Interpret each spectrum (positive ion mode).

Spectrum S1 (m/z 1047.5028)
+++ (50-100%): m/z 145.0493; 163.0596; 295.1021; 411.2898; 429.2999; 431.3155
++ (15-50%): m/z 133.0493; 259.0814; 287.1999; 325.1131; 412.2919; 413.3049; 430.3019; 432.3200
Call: By mass alone: 145.0493 C6H9O4+. Formula: undetermined. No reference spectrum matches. Retention time: 6.1 min.

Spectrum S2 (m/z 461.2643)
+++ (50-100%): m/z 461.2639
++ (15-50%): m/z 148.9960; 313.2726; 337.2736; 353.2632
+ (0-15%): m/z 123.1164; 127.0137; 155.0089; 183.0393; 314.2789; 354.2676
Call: Ion formula C21H43NaO7P+; adduct and structure open. This ion alone may not settle the call. Retention time: 7.9 min.

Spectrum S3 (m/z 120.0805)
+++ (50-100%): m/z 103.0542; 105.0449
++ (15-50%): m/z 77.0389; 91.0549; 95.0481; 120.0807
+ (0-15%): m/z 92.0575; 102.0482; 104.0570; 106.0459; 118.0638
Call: Ion formula C8H10N+; adduct and structure open. A better scan would help confirm this. Confidence 0.98. Retention time: 0.6 min.
Peak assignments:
m/z 77.0389 C6H5+
m/z 91.0549 C7H7+
m/z 103.0542 C8H7+
m/z 120.0807 precursor

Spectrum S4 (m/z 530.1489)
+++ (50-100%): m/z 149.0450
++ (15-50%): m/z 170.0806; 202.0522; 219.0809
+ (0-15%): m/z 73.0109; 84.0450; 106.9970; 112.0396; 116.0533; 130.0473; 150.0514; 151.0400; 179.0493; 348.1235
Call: Reads as siloxane background ion. Confidence 0.95. Retention time: 5.4 min.

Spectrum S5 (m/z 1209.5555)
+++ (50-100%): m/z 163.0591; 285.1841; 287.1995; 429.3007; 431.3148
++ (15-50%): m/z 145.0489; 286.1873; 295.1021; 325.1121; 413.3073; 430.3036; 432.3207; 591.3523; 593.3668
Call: [M+H]+ of C56H88O28; a weak lead is CC1CCC2(OC1)OC1CC3C4CC=C5CC(OC6OC(CO)C(OC7OC(CO)C(O)C(OC8OC(CO)C(O)C(O)C8O)C7OC7OC(CO)C(O)C(OC8OCC(O)C(O)C8O)C7O)C(O)C6O)CCC5(C)C4CC(=O)C3(C)C1C2C or something close to it. Class: Steroids and steroid derivatives. Confidence 0.52. Retention time: 4.3 min.
Structure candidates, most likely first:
CC1CCC2(OC1)OC1CC3C4CC=C5CC(OC6OC(CO)C(OC7OC(CO)C(O)C(OC8OC(CO)C(O)C(O)C8O)C7OC7OC(CO)C(O)C(OC8OCC(O)C(O)C8O)C7O)C(O)C6O)CCC5(C)C4CC(=O)C3(C)C1C2C as [M+H]+: 0.08
CC(CCC1(O)OC2CC3C4CC=C5CC(OC6OC(CO)C(OC7OC(CO)C(O)C(OC8OCC(O)C(O)C8O)C7OC7OC(CO)C(O)C(O)C7O)C(O)C6O)CCC5(C)C4CC(=O)C3(C)C2C1C)COC1OC(CO)C(O)C(O)C1O as [M+H-H2O]+: 0.03
other: 0.89
Peak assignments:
m/z 145.0489 C6H9O4+
m/z 163.0591 C6H11O5+
m/z 285.1841 C19H25O2+
m/z 287.1995 C19H27O2+
m/z 295.1021 C11H19O9+
m/z 325.1121 C12H21O10+
m/z 429.3007 C27H41O4+
m/z 431.3148 C27H43O4+

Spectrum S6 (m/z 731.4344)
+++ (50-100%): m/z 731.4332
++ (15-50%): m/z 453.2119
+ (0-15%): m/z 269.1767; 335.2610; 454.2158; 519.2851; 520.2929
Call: Tentative composition C39H64NaO11+. Retention time: 8.4 min.

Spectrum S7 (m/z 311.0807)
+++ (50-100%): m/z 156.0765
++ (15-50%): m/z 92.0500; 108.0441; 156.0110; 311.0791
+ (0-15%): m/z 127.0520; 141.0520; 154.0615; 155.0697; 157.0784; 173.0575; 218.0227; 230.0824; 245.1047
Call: [M+H]+ of C12H14N4O4S, probably Sulfadimethoxine, COc1cc(NS(=O)(=O)c2ccc(N)cc2)nc(OC)n1. Class: Benzene and substituted derivatives. Confidence 0.78. Retention time: 4.4 min.
Structure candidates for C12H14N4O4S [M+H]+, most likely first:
Sulfadimethoxine, COc1cc(NS(=O)(=O)c2ccc(N)cc2)nc(OC)n1: 0.78
sulphamoprine, COc1cc(OC)nc(NS(=O)(=O)c2ccc(N)cc2)n1: 0.09
Sulfadoxine, COc1ncnc(NS(=O)(=O)c2ccc(N)cc2)c1OC: 0.05
other: 0.08
Peak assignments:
m/z 92.0500 C6H6N+ (*c1ccc(N)cc1)
m/z 108.0441 C6H6NO+
m/z 154.0615 C6H8N3O2+ (*Nc1cc(OC)nc(OC)n1)
m/z 155.0697 C8H11O3+
m/z 156.0110 C6H6NO2S+ (*S(=O)(=O)c1ccc(N)cc1)
m/z 156.0765 C6H10N3O2+ (*Nc1cc(OC)nc(OC)n1)
m/z 173.0575 C9H7N3O+•
m/z 218.0227 C6H8N3O4S+ (*S(=O)(=O)Nc1cc(OC)nc(OC)n1)
m/z 311.0791 precursor

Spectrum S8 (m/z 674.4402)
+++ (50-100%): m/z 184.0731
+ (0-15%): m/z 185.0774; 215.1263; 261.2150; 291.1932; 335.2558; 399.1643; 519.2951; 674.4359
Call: A weak lead: PS O-29:3, C35H64NO9P, [M+H]+. Confidence 0.53. Retention time: 7.7 min.
Peak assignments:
m/z 184.0731 C5H15NO4P+
m/z 674.4359 precursor

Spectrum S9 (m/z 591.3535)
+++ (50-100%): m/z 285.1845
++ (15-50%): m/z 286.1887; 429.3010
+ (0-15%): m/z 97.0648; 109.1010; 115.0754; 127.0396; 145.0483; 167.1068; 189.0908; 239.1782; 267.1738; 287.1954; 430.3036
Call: Ion C33H51O9+, likely [M+H]+ of C33H50O9; structure open. Confidence 0.85. Retention time: 4.3 min.
Peak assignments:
m/z 97.0648 C6H9O+
m/z 109.1010 C8H13+
m/z 115.0754 C6H11O2+
m/z 127.0396 C6H7O3+
m/z 145.0483 C6H9O4+
m/z 167.1068 C10H15O2+
m/z 189.0908 C12H13O2+
m/z 239.1782 C18H23+
m/z 267.1738 C19H23O+
m/z 285.1845 C19H25O2+
m/z 429.3010 C27H41O4+

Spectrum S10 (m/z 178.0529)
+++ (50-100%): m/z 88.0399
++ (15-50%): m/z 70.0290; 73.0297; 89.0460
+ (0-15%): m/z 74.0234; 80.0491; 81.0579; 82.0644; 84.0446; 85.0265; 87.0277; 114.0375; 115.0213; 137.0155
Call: [M+H]+ of C6H11NO3S; best candidate, uncertain: S-(1-Propenyl)-cysteine sulfoxide, CC=C[S+]([O-])CC(N)C(=O)O. Class: Carboxylic acids and derivatives. Confidence 0.52. Retention time: 0.3 min.
Structure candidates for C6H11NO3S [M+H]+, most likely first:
S-(1-Propenyl)-cysteine sulfoxide, CC=C[S+]([O-])CC(N)C(=O)O: 0.52
other: 0.48
Peak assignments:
m/z 70.0290 C3H4NO+
m/z 74.0234 C2H4NO2+
m/z 80.0491 C5H6N+
m/z 82.0644 C5H8N+
m/z 84.0446 C4H6NO+
m/z 88.0399 C3H6NO2+
m/z 114.0375 C5H8NS+
m/z 115.0213 C5H7OS+

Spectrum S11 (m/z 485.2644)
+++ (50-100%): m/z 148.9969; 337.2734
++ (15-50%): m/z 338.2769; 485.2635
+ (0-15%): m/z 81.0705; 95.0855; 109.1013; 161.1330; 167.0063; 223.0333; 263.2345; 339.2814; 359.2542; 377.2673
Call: [M+Na]+ of C23H43O7P; a weak lead is CCCCCC=CCC=CCCCCCCCC(=O)OCC(O)COP(=O)(O)OCC or something close to it. Class: Glycerophospholipids. Confidence 0.52. Retention time: 7.4 min.
Structure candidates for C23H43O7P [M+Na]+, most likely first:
CCCCCC=CCC=CCCCCCCCC(=O)OCC(O)COP(=O)(O)OCC: 0.35
CCCCCC=CCC=CCCCCCCCC(=O)OCC(O)COP(=O)(OC)OC (in silico): 0.07
other: 0.58
Peak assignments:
m/z 95.0855 C7H11+
m/z 109.1013 C8H13+
m/z 148.9969 C2H7NaO4P+
m/z 161.1330 C12H17+
m/z 223.0333 C5H13NaO6P+
m/z 263.2345 C16H32NaO+
m/z 337.2734 C21H37O3+
m/z 359.2542 C21H36NaO3+
m/z 377.2673 C23H37O4+
m/z 485.2635 precursor

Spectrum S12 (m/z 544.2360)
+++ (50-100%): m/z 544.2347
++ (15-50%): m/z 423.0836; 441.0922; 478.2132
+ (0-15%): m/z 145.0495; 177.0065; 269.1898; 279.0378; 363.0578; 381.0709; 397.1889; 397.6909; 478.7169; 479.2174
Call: By mass alone: 145.0495 C6H9O4+. Formula: undetermined. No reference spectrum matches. Retention time: 6.0 min.

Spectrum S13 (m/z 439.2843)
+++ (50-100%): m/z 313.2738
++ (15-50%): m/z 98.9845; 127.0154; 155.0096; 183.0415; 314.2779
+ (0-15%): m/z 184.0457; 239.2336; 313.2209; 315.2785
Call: [M+H]+ of C21H43O7P; a weak lead is CCCCCCCCCCCCCCCC(=O)OCC(O)COP(=O)(O)OCC or something close to it. Class: Glycerophospholipids. Confidence 0.69. Retention time: 7.8 min.
Structure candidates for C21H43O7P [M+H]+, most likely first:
CCCCCCCCCCCCCCCC(=O)OCC(O)COP(=O)(O)OCC: 0.69
CCCCCCCCCCCCCCCC(=O)OCC(O)COP(=O)(OC)OC: 0.07
other: 0.24
Peak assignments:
m/z 98.9845 H4O4P+
m/z 127.0154 C2H8O4P+
m/z 155.0096 C3H8O5P+
m/z 183.0415 C5H12O5P+
m/z 313.2738 C19H37O3+

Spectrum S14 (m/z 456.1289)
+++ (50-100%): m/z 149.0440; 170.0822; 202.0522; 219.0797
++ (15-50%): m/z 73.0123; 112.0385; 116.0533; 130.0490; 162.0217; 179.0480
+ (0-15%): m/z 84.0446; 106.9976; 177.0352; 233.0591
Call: Tentative composition C16H30N3O6S3+. Class: Carboxylic acids and derivatives. Confidence 0.69. Retention time: 4.6 min.
Peak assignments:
m/z 84.0446 C4H6NO+
m/z 112.0385 C5H6NO2+
m/z 116.0533 C5H10NS+
m/z 130.0490 C5H8NO3+
m/z 149.0440 C5H9O5+
m/z 162.0217 C5H8NO3S+
m/z 177.0352 C8H7N3S+•

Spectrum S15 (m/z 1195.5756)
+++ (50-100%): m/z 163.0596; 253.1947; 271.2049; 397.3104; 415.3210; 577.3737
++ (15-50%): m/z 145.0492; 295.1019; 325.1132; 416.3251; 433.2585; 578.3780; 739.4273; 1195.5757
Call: [M+H]+ of C56H90O27; a weak lead is CC1=C(CCC(C)COC2OC(CO)C(O)C(O)C2O)OC2CC3C4CC=C5CC(OC6OC(CO)C(OC7OC(CO)C(O)C(OC8OCC(O)C(O)C8O)C7OC7OC(CO)C(O)C(O)C7O)C(O)C6O)CCC5(C)C4CCC3(C)C12 or something close to it. Class: Steroids and steroid derivatives. Confidence 0.52. Retention time: 4.5 min.
Structure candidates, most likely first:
CC1=C(CCC(C)COC2OC(CO)C(O)C(O)C2O)OC2CC3C4CC=C5CC(OC6OC(CO)C(OC7OC(CO)C(O)C(OC8OCC(O)C(O)C8O)C7OC7OC(CO)C(O)C(O)C7O)C(O)C6O)CCC5(C)C4CCC3(C)C12 as [M+H]+: 0.40
CC(CCC1(O)OC2CC3C4CC=C5CC(OC6OC(CO)C(OC7OC(COC8OCC(O)C(O)C8O)C(OC8OC(CO)C(O)C(O)C8O)C(O)C7O)C(O)C6O)CCC5(C)C4CCC3(C)C2C1C)COC1OC(CO)C(O)C(O)C1O as [M+H-H2O]+: 0.10
other: 0.50
Peak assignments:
m/z 145.0492 C6H9O4+
m/z 163.0596 C6H11O5+
m/z 253.1947 C19H25+
m/z 271.2049 C19H27O+
m/z 295.1019 C11H19O9+
m/z 325.1132 C12H21O10+
m/z 397.3104 C27H41O2+
m/z 415.3210 C27H43O3+
m/z 433.2585 C25H37O6+
m/z 739.4273 C39H63O13+
m/z 1195.5757 precursor

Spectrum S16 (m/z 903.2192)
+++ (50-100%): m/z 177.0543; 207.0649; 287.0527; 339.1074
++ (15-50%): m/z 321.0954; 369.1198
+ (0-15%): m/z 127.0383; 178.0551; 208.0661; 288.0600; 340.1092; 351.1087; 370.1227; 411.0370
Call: Ion C41H43O23+, likely [M+H]+ of C41H42O23; structure open. Confidence 0.78. Retention time: 4.7 min.
Peak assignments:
m/z 127.0383 C6H7O3+
m/z 177.0543 C10H9O3+
m/z 207.0649 C11H11O4+
m/z 321.0954 C16H17O7+
m/z 339.1074 C16H19O8+

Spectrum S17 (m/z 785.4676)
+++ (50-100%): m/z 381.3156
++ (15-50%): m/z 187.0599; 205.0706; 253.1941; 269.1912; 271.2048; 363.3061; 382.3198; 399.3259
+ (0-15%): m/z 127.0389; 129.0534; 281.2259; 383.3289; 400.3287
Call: Ion C41H69O14+, likely [M+H]+ of C41H68O14; structure open. Confidence 0.83. Retention time: 4.9 min.
Peak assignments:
m/z 127.0389 C6H7O3+
m/z 187.0599 C8H11O5+
m/z 205.0706 C8H13O6+
m/z 253.1941 C19H25+
m/z 271.2048 C19H27O+
m/z 281.2259 C21H29+
m/z 381.3156 C27H41O+
m/z 383.3289 C27H43O+
m/z 399.3259 C27H43O2+

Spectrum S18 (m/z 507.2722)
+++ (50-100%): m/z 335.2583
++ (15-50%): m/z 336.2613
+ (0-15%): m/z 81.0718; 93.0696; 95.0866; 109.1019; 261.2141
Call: A weak lead: LPG 18:3, C24H43O9P, [M+H]+. A better scan would help confirm this. Confidence 0.69. Retention time: 6.5 min.
Peak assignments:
m/z 93.0696 C7H9+
m/z 109.1019 C8H13+
m/z 335.2583 C21H35O3+

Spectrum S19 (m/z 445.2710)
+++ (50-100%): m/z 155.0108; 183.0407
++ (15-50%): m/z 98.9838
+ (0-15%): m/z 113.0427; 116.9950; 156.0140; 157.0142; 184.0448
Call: Tentative composition C23H42O6P+. This ion alone may not settle the call. Confidence 0.77. Retention time: 7.4 min.
Peak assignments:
m/z 98.9838 H4O4P+
m/z 155.0108 C3H8O5P+
m/z 183.0407 C5H12O5P+

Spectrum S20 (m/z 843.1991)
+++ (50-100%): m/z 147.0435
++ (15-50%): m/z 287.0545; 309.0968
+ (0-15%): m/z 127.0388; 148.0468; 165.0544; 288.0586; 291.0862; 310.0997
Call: [M+H]+ of C39H38O21; a weak lead is O=C(O)CC(=O)OCC1OC(Oc2c(-c3ccc(O)cc3)oc3cc(O)cc(O)c3c2=O)C(OC2OC(CO)C(O)C(O)C2OC(=O)C=Cc2ccc(O)cc2)C(O)C1O or something close to it. Class: Flavonoids. Confidence 0.52. Retention time: 4.6 min.
Structure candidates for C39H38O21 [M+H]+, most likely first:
O=C(O)CC(=O)OCC1OC(Oc2cc(=O)cc3oc(-c4ccc(O)c(O)c4)c(OC4OC(COC(=O)C=Cc5ccc(O)cc5)C(O)C(O)C4O)cc2-3)C(O)C(O)C1O: 0.07
O=C(O)CC(=O)OCC1OC(Oc2c(-c3ccc(O)cc3)oc3cc(O)cc(O)c3c2=O)C(OC2OC(CO)C(O)C(O)C2OC(=O)C=Cc2ccc(O)cc2)C(O)C1O: 0.04
other: 0.89
Peak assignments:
m/z 127.0388 C6H7O3+
m/z 147.0435 C9H7O2+
m/z 165.0544 C9H9O3+
m/z 287.0545 C15H11O6+
m/z 291.0862 C15H15O6+
m/z 309.0968 C15H17O7+

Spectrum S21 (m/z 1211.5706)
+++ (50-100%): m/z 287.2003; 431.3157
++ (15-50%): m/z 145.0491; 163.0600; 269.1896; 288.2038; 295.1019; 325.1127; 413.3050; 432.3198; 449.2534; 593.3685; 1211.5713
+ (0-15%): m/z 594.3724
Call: [M+H]+ of C56H90O28; a weak lead is CC1CCC2(OC1)OC1CC3C4CCC5CC(OC6OC(CO)C(OC7OC(CO)C(O)C(OC8OCC(O)C(OC9OC(CO)C(O)C(O)C9O)C8O)C7OC7OC(CO)C(O)C(O)C7O)C(O)C6O)CCC5(C)C4CC(=O)C3(C)C1C2C or something close to it. Class: Steroids and steroid derivatives. Confidence 0.51. Retention time: 4.2 min.
Peak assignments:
m/z 145.0491 C6H9O4+
m/z 163.0600 C6H11O5+
m/z 269.1896 C19H25O+
m/z 287.2003 C19H27O2+
m/z 295.1019 C11H19O9+
m/z 325.1127 C12H21O10+
m/z 413.3050 C27H41O3+
m/z 431.3157 C27H43O4+
m/z 449.2534 C25H37O7+
m/z 1211.5713 precursor

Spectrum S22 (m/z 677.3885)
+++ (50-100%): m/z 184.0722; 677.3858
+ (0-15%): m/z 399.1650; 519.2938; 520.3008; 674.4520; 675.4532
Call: Ranked ion formulas (unconfirmed): C37H57O11+, score 0.47. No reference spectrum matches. Retention time: 7.7 min.

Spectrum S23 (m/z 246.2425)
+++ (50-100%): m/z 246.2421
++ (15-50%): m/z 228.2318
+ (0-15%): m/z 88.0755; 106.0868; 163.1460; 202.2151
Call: Ion formula C14H32NO2+; adduct and structure open. Confidence 1.00. Retention time: 5.1 min.
Structure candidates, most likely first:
Myristic acid, CCCCCCCCCCCCCC(=O)O as [M+NH4]+: 0.30
CCCCCCCCCCOCC(O)CNC as [M+H]+ (in silico): 0.04
other: 0.66
Peak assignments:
m/z 88.0755 C4H10NO+
m/z 106.0868 C4H12NO2+
m/z 228.2318 C14H30NO+
m/z 246.2421 precursor

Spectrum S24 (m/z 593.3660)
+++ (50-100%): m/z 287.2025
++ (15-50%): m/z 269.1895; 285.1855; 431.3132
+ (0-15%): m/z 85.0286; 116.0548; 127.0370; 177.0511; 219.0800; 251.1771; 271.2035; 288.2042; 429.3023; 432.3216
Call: Losses from the precursor: C6H10O5 to 431.3132. By mass alone: 85.0286 C4H5O2+. Formula: undetermined. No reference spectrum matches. Retention time: 4.7 min.

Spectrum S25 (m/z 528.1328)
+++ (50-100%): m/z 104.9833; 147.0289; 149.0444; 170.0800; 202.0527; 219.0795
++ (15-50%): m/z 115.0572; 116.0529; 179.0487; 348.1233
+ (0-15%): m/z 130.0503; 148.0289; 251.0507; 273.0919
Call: By mass alone: 149.0444 C5H9O5+, 130.0503 C5H8NO3+. Formula: undetermined. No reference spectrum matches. Retention time: 5.3 min.

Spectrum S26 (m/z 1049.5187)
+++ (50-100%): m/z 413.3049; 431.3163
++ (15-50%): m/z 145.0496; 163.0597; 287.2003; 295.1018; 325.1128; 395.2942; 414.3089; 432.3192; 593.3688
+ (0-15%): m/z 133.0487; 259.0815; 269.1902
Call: [M+H]+ of C50H80O23; a weak lead is Terrestrosin D, CC1CCC2(OC1)OC1CC3C4CCC5CC(OC6OC(CO)C(OC7OC(CO)C(O)C(OC8OCC(O)C(O)C8O)C7OC7OC(CO)C(O)C(O)C7O)C(O)C6O)CCC5(C)C4CC(=O)C3(C)C1C2C or something close to it. Class: Steroids and steroid derivatives. Confidence 0.50. Retention time: 6.0 min.
Peak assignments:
m/z 133.0487 C5H9O4+
m/z 145.0496 C6H9O4+
m/z 163.0597 C6H11O5+
m/z 259.0815 C11H15O7+
m/z 269.1902 C19H25O+
m/z 287.2003 C19H27O2+
m/z 295.1018 C11H19O9+
m/z 325.1128 C12H21O10+
m/z 395.2942 C27H39O2+
m/z 413.3049 C27H41O3+
m/z 431.3163 C27H43O4+
m/z 593.3688 C33H53O9+

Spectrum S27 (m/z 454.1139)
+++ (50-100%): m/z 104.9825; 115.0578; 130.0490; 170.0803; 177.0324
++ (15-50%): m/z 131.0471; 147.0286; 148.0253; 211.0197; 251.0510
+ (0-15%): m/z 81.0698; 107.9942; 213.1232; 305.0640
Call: By mass alone: 147.0286 C5H7O5+, 130.0490 C5H8NO3+, 81.0698 C6H9+. Formula: undetermined. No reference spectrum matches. Retention time: 4.5 min.

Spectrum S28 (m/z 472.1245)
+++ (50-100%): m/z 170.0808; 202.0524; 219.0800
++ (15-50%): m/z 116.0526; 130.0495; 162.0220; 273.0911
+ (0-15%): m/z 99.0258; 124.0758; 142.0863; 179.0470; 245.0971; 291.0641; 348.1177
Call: By mass alone: 170.0808 C8H12NO3+, 142.0863 C7H12NO2+, 130.0495 C5H8NO3+, 124.0758 C7H10NO+. Formula: undetermined. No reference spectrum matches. Retention time: 3.7 min.

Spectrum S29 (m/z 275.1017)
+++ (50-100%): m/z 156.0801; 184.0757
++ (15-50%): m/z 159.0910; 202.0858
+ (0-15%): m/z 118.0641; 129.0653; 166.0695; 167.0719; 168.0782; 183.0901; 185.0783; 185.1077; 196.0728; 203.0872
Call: Ranked ion formulas (unconfirmed): C14H15N2O4+, score 0.56. The first would be C14H14N2O4 as [M+H]+. Under C14H15N2O4+: main product ions: 202.0858 C12H12NO2+, 185.1077 C12H13N2+, 184.0757 C12H10NO+, 159.0910 C10H11N2+, 156.0801 C11H10N+, 129.0653 C5H9N2O2+, 118.0641 C8H8N+. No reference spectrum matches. Retention time: 3.1 min.

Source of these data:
Source given for the study: food metagenome
Acquired on: maXis
Preparation in this study: Standard ethanol extraction; C18 reversed-phase UHPLC; Bruker maXis Impact QTOF, positive polarity LC-MS/MS.
Sample: method: C18 RP-UHPLC, positive mode, maXis Impact; material: leek; extract: ethanol
Dataset: GFOP - Food - Plate20 fruit/veg
Accession: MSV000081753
